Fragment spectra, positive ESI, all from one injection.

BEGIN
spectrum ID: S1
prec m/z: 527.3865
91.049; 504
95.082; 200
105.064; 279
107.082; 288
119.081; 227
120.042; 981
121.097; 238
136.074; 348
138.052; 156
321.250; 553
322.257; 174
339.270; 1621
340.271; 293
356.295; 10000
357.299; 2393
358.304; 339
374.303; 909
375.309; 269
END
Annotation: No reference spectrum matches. Ranked ion formulas (unconfirmed): C32H51N2O4+, score 0.18. Observed at 1031 s.

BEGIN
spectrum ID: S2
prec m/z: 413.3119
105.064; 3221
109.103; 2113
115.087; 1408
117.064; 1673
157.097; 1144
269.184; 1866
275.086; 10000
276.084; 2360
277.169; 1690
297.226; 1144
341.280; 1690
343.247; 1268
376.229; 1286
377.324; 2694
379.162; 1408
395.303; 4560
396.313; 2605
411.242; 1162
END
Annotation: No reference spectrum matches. Formula: undetermined. Precursor loses H2O to 395.303. By mass alone: 117.064 C4H9N2O2+, 115.087 C5H11N2O+, 109.103 C8H13+. Observed at 1067 s.

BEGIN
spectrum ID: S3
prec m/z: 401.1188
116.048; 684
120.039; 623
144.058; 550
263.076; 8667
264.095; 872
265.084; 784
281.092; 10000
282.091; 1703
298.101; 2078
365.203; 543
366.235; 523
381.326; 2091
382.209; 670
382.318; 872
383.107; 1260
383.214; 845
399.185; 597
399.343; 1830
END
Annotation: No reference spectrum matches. Ranked ion formulas (unconfirmed): C20H21N2O5S+, score 0.29. Precursor loses H2O to 383.107. Observed at 1032 s.

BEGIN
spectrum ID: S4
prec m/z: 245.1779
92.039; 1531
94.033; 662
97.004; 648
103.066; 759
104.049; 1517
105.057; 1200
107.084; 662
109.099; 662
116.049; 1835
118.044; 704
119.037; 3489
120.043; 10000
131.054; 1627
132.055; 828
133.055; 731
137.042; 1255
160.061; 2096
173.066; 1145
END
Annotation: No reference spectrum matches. Ranked ion formulas (unconfirmed): C14H21N4+, score 0.10. Observed at 1089 s.

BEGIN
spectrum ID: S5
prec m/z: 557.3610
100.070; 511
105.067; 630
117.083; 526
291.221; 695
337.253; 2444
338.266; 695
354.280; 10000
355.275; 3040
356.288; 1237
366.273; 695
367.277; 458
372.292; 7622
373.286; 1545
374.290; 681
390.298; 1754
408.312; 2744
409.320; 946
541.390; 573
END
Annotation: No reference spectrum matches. Ranked ion formulas (unconfirmed): C27H49N4O8+, score 0.21. Precursor loses C8H13NO5 to 354.280. Observed at 1033 s.

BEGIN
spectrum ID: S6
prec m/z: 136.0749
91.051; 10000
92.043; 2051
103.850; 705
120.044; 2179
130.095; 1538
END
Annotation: Tentative composition C8H10NO+. Much of the strong signal is not assigned to this ion. Observed at 1072 s.

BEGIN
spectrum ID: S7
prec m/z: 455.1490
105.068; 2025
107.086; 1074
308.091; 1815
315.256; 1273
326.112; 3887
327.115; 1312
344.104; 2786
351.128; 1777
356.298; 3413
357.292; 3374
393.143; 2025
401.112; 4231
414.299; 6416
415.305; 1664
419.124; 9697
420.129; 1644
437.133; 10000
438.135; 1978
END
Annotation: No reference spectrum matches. Formula: undetermined. Precursor loses 2 H2O to 419.124. Observed at 1055 s.

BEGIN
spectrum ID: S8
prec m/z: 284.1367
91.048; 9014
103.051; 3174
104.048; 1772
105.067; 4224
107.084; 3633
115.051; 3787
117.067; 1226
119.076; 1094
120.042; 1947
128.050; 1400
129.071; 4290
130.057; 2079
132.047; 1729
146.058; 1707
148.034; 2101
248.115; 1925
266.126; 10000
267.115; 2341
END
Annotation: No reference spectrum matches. Formula: undetermined. Precursor loses H2O to 266.126, 2 H2O to 248.115. Observed at 1062 s.

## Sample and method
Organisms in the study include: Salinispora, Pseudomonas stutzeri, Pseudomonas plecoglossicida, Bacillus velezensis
Instrument: micrOTOF-Q II
Preparation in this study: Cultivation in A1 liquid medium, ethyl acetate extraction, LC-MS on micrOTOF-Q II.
Medium: A1 liquid medium
Extract: ethyl acetate
Material: culture extract
Project: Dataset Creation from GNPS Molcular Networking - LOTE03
